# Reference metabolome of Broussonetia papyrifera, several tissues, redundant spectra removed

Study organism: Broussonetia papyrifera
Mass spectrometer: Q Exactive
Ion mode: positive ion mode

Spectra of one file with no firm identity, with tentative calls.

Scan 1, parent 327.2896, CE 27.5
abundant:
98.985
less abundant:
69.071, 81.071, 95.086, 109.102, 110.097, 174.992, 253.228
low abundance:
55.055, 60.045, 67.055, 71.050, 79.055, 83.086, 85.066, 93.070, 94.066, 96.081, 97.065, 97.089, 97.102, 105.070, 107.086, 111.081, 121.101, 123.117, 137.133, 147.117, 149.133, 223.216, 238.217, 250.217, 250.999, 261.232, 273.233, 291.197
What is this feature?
C20H39O3+; most likely C20H38O3 as [M+H]+. No structure assigned. Some main peaks are unassigned, so the spectrum may be mixed.

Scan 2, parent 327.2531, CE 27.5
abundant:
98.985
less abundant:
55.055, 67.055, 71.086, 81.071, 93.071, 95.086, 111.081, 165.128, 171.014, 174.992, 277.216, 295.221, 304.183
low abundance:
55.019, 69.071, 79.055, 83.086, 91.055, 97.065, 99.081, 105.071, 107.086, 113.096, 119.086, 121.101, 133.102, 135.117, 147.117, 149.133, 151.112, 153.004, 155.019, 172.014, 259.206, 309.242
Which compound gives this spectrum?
C19H35O4+; most likely C19H34O4 as [M+H]+. No structure assigned. Some main peaks are unassigned, so the spectrum may be mixed.

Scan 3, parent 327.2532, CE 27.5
abundant:
67.055 [C5H7+], 93.071 [C7H9+], 95.086 [C7H11+], 98.985, 277.217 [C18H29O2+ loss of CH6O2], 295.227 [C18H31O3+ loss of CH4O]
less abundant:
55.055 [C4H7+], 69.071 [C5H9+], 71.086 [C5H11+], 79.055 [C6H7+], 81.034 [C5H5O+], 81.071 [C6H9+], 91.055 [C7H7+], 95.050 [C6H7O+], 97.065 [C6H9O+], 99.081 [C6H11O+], 105.070 [C8H9+], 107.086 [C8H11+], 109.102 [C8H13+], 119.086 [C9H11+], 121.102 [C9H13+], 133.101 [C10H13+], 135.117 [C10H15+], 137.096 [C9H13O+], 145.101 [C11H13+], 151.112 [C10H15O+], 159.117 [C12H15+], 174.992, 309.242
low abundance:
57.034, 83.050 [C5H7O+], 109.065 [C7H9O+], 117.070 [C9H9+], 131.086 [C10H11+], 147.117 [C11H15+], 157.102
Best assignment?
C19H35O4+; most likely C19H34O4 as [M+H]+. No structure assigned. Confidence 0.80.

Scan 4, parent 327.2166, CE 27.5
abundant:
81.071 [C6H9+], 98.985, 291.196 [C18H27O3+ loss of 2 H2O]
less abundant:
55.055 [C4H7+], 67.055 [C5H7+], 69.071 [C5H9+], 79.055 [C6H7+], 83.086 [C6H11+], 91.055 [C7H7+], 93.070 [C7H9+], 95.086 [C7H11+], 97.102 [C7H13+], 107.086 [C8H11+], 123.081 [C8H11O+], 125.096 [C8H13O+], 174.993, 189.112 [C9H17O4+], 253.228, 273.186 [C18H25O2+ loss of 3 H2O], 309.206
low abundance:
55.019, 69.034, 81.034 [C5H5O+], 83.050 [C5H7O+], 95.050, 99.081, 105.070 [C8H9+], 109.101, 111.044 [C6H7O2+], 119.086 [C9H11+], 121.101, 135.081, 137.096, 145.101, 163.112 [C11H15O+], 165.091
What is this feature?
C18H31O5+; most likely C18H30O5 as [M+H]+. No structure assigned. Confidence 0.75.

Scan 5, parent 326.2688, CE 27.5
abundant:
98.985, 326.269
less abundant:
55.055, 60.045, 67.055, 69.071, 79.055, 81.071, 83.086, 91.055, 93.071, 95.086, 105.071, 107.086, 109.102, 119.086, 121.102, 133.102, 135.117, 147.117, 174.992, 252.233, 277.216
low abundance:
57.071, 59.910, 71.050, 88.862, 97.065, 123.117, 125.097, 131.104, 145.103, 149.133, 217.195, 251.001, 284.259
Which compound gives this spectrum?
The ion is C19H36NO3+. Some main peaks are unassigned, so the spectrum may be mixed.

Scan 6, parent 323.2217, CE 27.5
abundant:
55.055 [C4H7+], 97.102 [C7H13+], 125.096 [C8H13O+], 291.196 [C18H27O3+ loss of CH4O]
less abundant:
67.055 [C5H7+], 69.034 [C4H5O+], 69.071 [C5H9+], 79.055 [C6H7+], 81.071 [C6H9+], 83.086 [C6H11+], 91.055 [C7H7+], 93.071 [C7H9+], 95.050 [C6H7O+], 95.086 [C7H11+], 105.071 [C8H9+], 107.050 [C7H7O+], 107.086 [C8H11+], 117.070 [C9H9+], 119.086 [C9H11+], 123.081 [C8H11O+], 203.128 [C10H19O4+], 223.133, 273.185 [C18H25O2+ loss of CH6O2], 305.211 [C19H29O3+ loss of H2O]
low abundance:
81.034, 109.102, 121.101, 131.086 [C10H11+], 135.081 [C9H11O+], 145.101 [C11H13+], 147.081 [C10H11O+], 153.091 [C9H13O2+], 157.102, 163.112, 165.091, 323.223 [C19H31O4+ (precursor)]
Identity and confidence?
Tentatively the lipid FA 18:4;O2 methyl ester (C19H30O4, [M+H]+). Confidence 0.69.

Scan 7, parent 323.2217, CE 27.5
abundant:
55.055 [C4H7+], 67.055 [C5H7+], 69.071 [C5H9+], 79.055 [C6H7+], 81.071 [C6H9+], 83.050 [C5H7O+], 91.055 [C7H7+], 93.070 [C7H9+], 95.086 [C7H11+], 105.070 [C8H9+], 107.086 [C8H11+], 109.102 [C8H13+], 119.086 [C9H11+], 131.086 [C10H11+], 133.101 [C10H13+], 151.112 [C10H15O+], 183.138 [C11H19O2+], 263.201 [C17H27O2+ loss of C2H4O2], 273.185 [C18H25O2+ loss of CH6O2], 291.196 [C18H27O3+ loss of CH4O], 323.222 [C19H31O4+ (precursor)]
less abundant:
83.086 [C6H11+], 97.065 [C6H9O+], 107.050 [C7H7O+], 109.065 [C7H9O+], 111.081 [C7H11O+], 121.065 [C8H9O+], 121.101 [C9H13+], 133.065 [C9H9O+], 135.117 [C10H15+], 145.101 [C11H13+], 147.081 [C10H11O+], 149.096 [C10H13O+], 161.096 [C11H13O+], 245.191 [C17H25O+ loss of C2H6O3], 305.211 [C19H29O3+ loss of H2O]
Identity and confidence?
Tentatively the lipid FA 18:4;O2 methyl ester (C19H30O4, [M+H]+). Confidence 0.52.

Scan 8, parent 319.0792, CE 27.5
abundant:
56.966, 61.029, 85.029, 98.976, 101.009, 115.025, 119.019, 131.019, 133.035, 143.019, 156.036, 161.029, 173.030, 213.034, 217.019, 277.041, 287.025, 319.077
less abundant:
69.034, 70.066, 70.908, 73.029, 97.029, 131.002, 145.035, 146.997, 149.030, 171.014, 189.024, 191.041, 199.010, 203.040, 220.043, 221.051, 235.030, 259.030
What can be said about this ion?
Fragments with one fitting formula: 97.029 C5H5O2+, 85.029 C4H5O2+, 70.066 C4H8N+.

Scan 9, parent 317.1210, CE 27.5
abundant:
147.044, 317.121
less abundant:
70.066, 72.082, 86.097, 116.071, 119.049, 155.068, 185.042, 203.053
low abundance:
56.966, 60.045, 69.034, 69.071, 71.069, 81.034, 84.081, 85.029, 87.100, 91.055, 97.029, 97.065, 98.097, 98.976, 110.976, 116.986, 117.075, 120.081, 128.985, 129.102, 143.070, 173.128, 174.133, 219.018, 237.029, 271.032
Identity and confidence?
Precursor loses C6H10O5 to 155.068. Fragments with one fitting formula: 143.070 C7H11O3+, 120.081 C8H10N+, 116.071 C5H10NO2+, 98.097 C6H12N+, 97.065 C6H9O+, 97.029 C5H5O2+, 91.055 C7H7+, 86.097 C5H12N+, 85.029 C4H5O2+, 84.081 C5H10N+, 81.034 C5H5O+, 69.034 C4H5O+.

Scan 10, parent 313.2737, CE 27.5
abundant:
57.071 [C4H9+], 71.086 [C5H11+], 313.274 [C19H37O3+ (precursor)]
less abundant:
55.055 [C4H7+], 57.034 [C3H5O+], 67.055 [C5H7+], 69.071 [C5H9+], 81.071 [C6H9+], 83.086 [C6H11+], 85.102 [C6H13+], 95.086 [C7H11+], 109.102 [C8H13+], 257.247 [C16H33O2+ loss of C3H4O]
low abundance:
71.050, 79.055, 83.049, 85.066, 89.060, 93.070, 97.102 [C7H13+], 99.117, 103.076, 111.117, 117.091, 121.102, 123.117 [C9H15+], 125.133, 137.132, 151.148, 196.224, 221.226, 239.237 [C16H31O+ loss of C3H6O2]
Annotation?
Probably MG 16:0, C19H38O4, as [M+H-H2O]+. Confidence 0.84.

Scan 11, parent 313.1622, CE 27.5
abundant:
281.136 [C13H22NaO5+ loss of CH4O], 313.162 [C14H26NaO6+ (precursor)]
low abundance:
56.966, 57.034, 67.055, 69.070, 91.055, 97.029, 97.065, 98.976, 107.086, 124.991, 143.002, 239.126 [C11H20NaO4+ loss of C3H6O2], 249.028, 253.141 [C12H22NaO4+ loss of C2H4O2], 267.039, 281.715, 290.056, 295.152 [C14H24NaO5+ loss of H2O]
Which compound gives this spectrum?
Ion formula probably C14H26NaO6+. The call may need more than this one scan. Confidence 0.54.

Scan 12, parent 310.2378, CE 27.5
abundant:
150.128 [C10H16N+], 246.149, 266.212 [C16H28NO2+ loss of C2H4O], 269.106, 287.117, 292.154, 310.238 [C18H32NO3+ (precursor)]
less abundant:
55.055 [C4H7+], 56.966, 67.055 [C5H7+], 68.050 [C4H6N+], 69.071 [C5H9+], 79.055 [C6H7+], 81.071 [C6H9+], 86.061 [C4H8NO+], 91.055 [C7H7+], 93.071 [C7H9+], 95.086 [C7H11+], 105.070 [C8H9+], 107.086 [C8H11+], 108.081 [C7H10N+], 114.055 [C5H8NO2+], 119.086 [C9H11+], 122.060 [C7H8NO+], 122.097 [C8H12N+], 128.071 [C6H10NO2+], 133.101 [C10H13+], 147.044 [C9H7O2+], 149.133 [C11H17+], 151.136, 161.096 [C11H13O+], 190.086, 256.134, 264.160, 264.196 [C16H26NO2+ loss of C2H6O], 274.144
Best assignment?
Ion formula probably C18H32NO3+. Confidence 0.77.

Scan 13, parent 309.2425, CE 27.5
abundant:
55.055 [C4H7+], 67.055 [C5H7+], 69.071 [C5H9+], 79.055 [C6H7+], 81.034 [C5H5O+], 81.071 [C6H9+], 93.071 [C7H9+], 95.050 [C6H7O+], 151.112 [C10H15O+], 277.216 [C18H29O2+ loss of CH4O]
less abundant:
53.039 [C4H5+], 55.019 [C3H3O+], 83.050 [C5H7O+], 83.086 [C6H11+], 91.055 [C7H7+], 95.086 [C7H11+], 97.102 [C7H13+], 105.070 [C8H9+], 107.086 [C8H11+], 109.065 [C7H9O+], 109.101 [C8H13+], 119.086 [C9H11+], 121.101 [C9H13+], 125.096 [C8H13O+], 133.102 [C10H13+], 135.117 [C10H15+], 147.117 [C11H15+], 149.133 [C11H17+], 161.133 [C12H17+], 165.128 [C11H17O+], 203.128, 231.211 [C17H27+ loss of C2H6O3], 241.196 [C18H25+ loss of CH8O3], 249.221 [C17H29O+ loss of C2H4O2], 259.206 [C18H27O+ loss of CH6O2], 309.243 [C19H33O3+ (precursor)]
Best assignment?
Tentatively the lipid FA 18:3;O methyl ester (C19H32O3, [M+H]+). Confidence 0.63.

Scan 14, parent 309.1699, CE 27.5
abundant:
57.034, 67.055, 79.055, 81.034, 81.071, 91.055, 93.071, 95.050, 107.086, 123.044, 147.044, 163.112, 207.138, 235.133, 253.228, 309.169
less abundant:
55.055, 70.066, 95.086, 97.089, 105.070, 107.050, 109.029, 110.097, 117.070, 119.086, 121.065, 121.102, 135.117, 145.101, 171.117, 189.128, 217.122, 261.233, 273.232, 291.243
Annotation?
Precursor loses C6H10O4 to 163.112. Fragments with one fitting formula: 163.112 C11H15O+, 145.101 C11H13+, 135.117 C10H15+, 123.044 C7H7O2+, 121.102 C9H13+, 121.065 C8H9O+, 119.086 C9H11+, 117.070 C9H9+, 110.097 C7H12N+, 109.029 C6H5O2+, 107.086 C8H11+, 107.050 C7H7O+, 105.070 C8H9+, 95.086 C7H11+, 95.050 C6H7O+, 93.071 C7H9+, 91.055 C7H7+, 81.071 C6H9+, 81.034 C5H5O+.

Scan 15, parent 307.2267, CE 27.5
abundant:
55.055 [C4H7+], 67.055 [C5H7+], 69.071 [C5H9+], 79.055 [C6H7+], 81.071 [C6H9+], 91.055 [C7H7+], 93.070 [C7H9+], 95.086 [C7H11+], 97.065 [C6H9O+], 97.102 [C7H13+], 105.070 [C8H9+], 107.050 [C7H7O+], 107.086 [C8H11+], 119.086 [C9H11+], 125.096 [C8H13O+], 133.102 [C10H13+], 149.096 [C10H13O+], 203.128, 275.201 [C18H27O2+ loss of CH4O], 307.227 [C19H31O3+ (precursor)]
less abundant:
55.019 [C3H3O+], 69.894, 81.034 [C5H5O+], 83.050 [C5H7O+], 83.086 [C6H11+], 109.102 [C8H13+], 117.070 [C9H9+], 121.101 [C9H13+], 131.086 [C10H11+], 135.080 [C9H11O+], 145.101 [C11H13+], 147.117 [C11H15+], 159.117 [C12H15+], 177.128 [C12H17O+], 219.174 [C15H23O+ loss of C4H8O2], 257.190 [C18H25O+ loss of CH6O2]
What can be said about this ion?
Tentatively the lipid FA 18:4;O methyl ester (C19H30O3, [M+H]+). Confidence 0.50.

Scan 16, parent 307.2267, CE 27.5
abundant:
55.055 [C4H7+], 67.055 [C5H7+], 79.055 [C6H7+], 81.071 [C6H9+], 91.055 [C7H7+], 93.070 [C7H9+], 95.086 [C7H11+], 97.102 [C7H13+], 105.070 [C8H9+], 107.086 [C8H11+], 119.086 [C9H11+], 125.096 [C8H13O+], 133.101 [C10H13+], 149.096 [C10H13O+], 203.128, 275.201 [C18H27O2+ loss of CH4O], 307.227 [C19H31O3+ (precursor)]
less abundant:
55.019 [C3H3O+], 69.071 [C5H9+], 83.086 [C6H11+], 95.050 [C6H7O+], 97.065 [C6H9O+], 107.050 [C7H7O+], 109.065 [C7H9O+], 109.102 [C8H13+], 117.070 [C9H9+], 121.101 [C9H13+], 131.086 [C10H11+], 135.081 [C9H11O+], 135.117 [C10H15+], 145.101 [C11H13+], 147.117 [C11H15+], 159.117 [C12H15+], 163.112 [C11H15O+], 257.190, 289.216 [C19H29O2+ loss of H2O]
What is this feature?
Tentatively the lipid FA 18:4;O methyl ester (C19H30O3, [M+H]+). Confidence 0.50.
